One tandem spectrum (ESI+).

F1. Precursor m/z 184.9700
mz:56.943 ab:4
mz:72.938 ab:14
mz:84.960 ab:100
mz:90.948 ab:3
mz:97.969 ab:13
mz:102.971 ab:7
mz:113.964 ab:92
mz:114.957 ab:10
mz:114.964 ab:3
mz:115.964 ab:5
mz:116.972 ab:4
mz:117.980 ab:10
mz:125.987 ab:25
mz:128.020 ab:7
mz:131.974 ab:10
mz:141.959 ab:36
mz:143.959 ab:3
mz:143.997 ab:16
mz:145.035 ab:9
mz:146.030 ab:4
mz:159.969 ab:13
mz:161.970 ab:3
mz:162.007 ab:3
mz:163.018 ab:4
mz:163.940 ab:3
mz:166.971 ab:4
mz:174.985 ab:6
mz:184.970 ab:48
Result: Reads as inorganic or metal-containing ion. (p = 0.80). It comes off at 48 s.

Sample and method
Listed for the study as a whole: Synechococcus, environmental samples
Mass spectrometer: Q Exactive HF-X
Preparation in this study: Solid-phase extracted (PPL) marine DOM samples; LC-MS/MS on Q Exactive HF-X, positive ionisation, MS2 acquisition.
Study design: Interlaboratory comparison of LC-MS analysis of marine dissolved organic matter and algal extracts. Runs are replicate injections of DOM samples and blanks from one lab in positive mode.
Method: positive mode, MS2, Q Exactive HF-X
Dataset: DOM Interlab-LCMS 2021 - lab 18
